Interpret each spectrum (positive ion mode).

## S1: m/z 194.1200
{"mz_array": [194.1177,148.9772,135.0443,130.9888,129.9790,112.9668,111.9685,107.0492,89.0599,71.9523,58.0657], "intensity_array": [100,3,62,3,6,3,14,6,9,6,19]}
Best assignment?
C11H16NO2+; most likely C11H15NO2 as [M+H]+. No structure assigned. RT = 6.1 min.
Chance of each structure for C11H15NO2 [M+H]+: Butyl 4-aminobenzoate, CCCCOC(=O)c1ccc(N)cc1: 0.34 | pentyl pyridine-4-carboxylate, CCCCCOC(=O)c1ccncc1: 0.04 | something else: 0.62
Annotated peaks: 194.1177 precursor | 135.0443 C8H7O2+ loss of C3H9N | 107.0492 C7H7O+ loss of C4H9NO | 58.0657 C3H8N+

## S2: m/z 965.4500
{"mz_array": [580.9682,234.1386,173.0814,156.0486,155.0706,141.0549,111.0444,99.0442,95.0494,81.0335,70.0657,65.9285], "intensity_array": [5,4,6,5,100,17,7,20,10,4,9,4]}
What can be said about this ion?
By mass alone: 155.0706 C8H11O3+, 141.0549 C7H9O3+, 111.0444 C6H7O2+, 99.0442 C5H7O2+, 95.0494 C6H7O+, 70.0657 C4H8N+. RT = 6.1 min

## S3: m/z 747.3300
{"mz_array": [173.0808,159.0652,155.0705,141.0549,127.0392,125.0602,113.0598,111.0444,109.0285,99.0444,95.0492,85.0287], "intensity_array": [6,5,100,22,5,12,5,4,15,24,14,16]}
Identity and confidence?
Best ion formula, uncertain: C31H55O20+. This ion alone may not settle the call. RT = 6.2 min.
Annotated peaks: 173.0808 C8H13O4+ | 159.0652 C7H11O4+ | 155.0705 C8H11O3+ | 141.0549 C7H9O3+ | 127.0392 C6H7O3+ | 125.0602 C7H9O2+ | 113.0598 C6H9O2+ | 111.0444 C6H7O2+ | 109.0285 C6H5O2+ | 99.0444 C5H7O2+ | 95.0492 C6H7O+ | 85.0287 C4H5O2+

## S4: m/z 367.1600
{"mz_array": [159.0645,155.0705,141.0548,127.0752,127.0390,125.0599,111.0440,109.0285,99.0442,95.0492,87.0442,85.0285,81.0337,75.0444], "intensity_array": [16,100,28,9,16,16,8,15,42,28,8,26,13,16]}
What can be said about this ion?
Best ion formula, uncertain: C15H27O10+. RT = 6.2 min.
Annotated peaks: 159.0645 C7H11O4+ | 155.0705 C8H11O3+ | 141.0548 C7H9O3+ | 127.0752 C7H11O2+ | 127.0390 C6H7O3+ | 125.0599 C7H9O2+ | 111.0440 C6H7O2+ | 109.0285 C6H5O2+ | 99.0442 C5H7O2+ | 95.0492 C6H7O+ | 87.0442 C4H7O2+ | 85.0285 C4H5O2+ | 81.0337 C5H5O+ | 75.0444 C3H7O2+

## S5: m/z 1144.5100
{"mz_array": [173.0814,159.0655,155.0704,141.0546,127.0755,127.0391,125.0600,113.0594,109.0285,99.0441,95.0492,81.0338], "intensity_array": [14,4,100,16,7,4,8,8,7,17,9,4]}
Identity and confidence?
By mass alone: 155.0704 C8H11O3+, 127.0755 C7H11O2+, 125.0600 C7H9O2+, 109.0285 C6H5O2+, 99.0441 C5H7O2+, 95.0492 C6H7O+. RT = 6.2 min

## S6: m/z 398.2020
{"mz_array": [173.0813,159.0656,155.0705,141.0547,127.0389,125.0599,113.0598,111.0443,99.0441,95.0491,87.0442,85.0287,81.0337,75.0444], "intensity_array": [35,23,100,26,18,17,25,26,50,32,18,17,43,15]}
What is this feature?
C16H32NO10+; most likely C16H28O10 as [M+NH4]+. No structure assigned. RT = 6.2 min.
Annotated peaks: 173.0813 C8H13O4+ | 159.0656 C7H11O4+ | 155.0705 C8H11O3+ | 141.0547 C7H9O3+ | 127.0389 C6H7O3+ | 125.0599 C7H9O2+ | 113.0598 C6H9O2+ | 111.0443 C6H7O2+ | 99.0441 C5H7O2+ | 95.0491 C6H7O+ | 87.0442 C4H7O2+ | 85.0287 C4H5O2+ | 81.0337 C5H5O+ | 75.0444 C3H7O2+

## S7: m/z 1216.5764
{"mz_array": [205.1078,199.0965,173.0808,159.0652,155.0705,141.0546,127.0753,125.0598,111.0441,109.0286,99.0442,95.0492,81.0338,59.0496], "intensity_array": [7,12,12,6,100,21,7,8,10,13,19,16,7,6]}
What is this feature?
By mass alone: 155.0705 C8H11O3+, 125.0598 C7H9O2+, 111.0441 C6H7O2+, 109.0286 C6H5O2+, 99.0442 C5H7O2+, 95.0492 C6H7O+, 81.0338 C5H5O+, 59.0496 C3H7O+. RT = 6.2 min

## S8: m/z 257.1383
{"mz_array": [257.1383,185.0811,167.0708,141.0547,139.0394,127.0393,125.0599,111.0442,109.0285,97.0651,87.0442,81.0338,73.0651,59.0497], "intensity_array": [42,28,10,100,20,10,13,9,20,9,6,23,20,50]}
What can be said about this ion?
Candidate ion formulas, none certain: C13H21O5+ (95% of fragment height). Top candidate: [M+H]+ of C13H20O5. Assuming C13H21O5+: assigned ions: 185.0811 C9H13O4+, 167.0708 C9H11O3+, 141.0547 C7H9O3+, 139.0394 C7H7O3+, 127.0393 C6H7O3+, 125.0599 C7H9O2+, 111.0442 C6H7O2+, 109.0285 C6H5O2+, 97.0651 C6H9O+, 87.0442 C4H7O2+, 81.0338 C5H5O+, 73.0651 C4H9O+, 59.0497 C3H7O+. RT = 6.1 min

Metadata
Organism: Homo sapiens
MS platform: Q Exactive
Study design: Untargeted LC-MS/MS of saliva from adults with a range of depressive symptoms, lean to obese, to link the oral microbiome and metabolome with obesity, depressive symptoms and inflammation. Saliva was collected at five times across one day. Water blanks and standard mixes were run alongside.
Run details: extract: 80% methanol; time: 19:00 h; material: saliva
Project: SEED - Saliva Dataset
Keywords: saliva, human, SEED
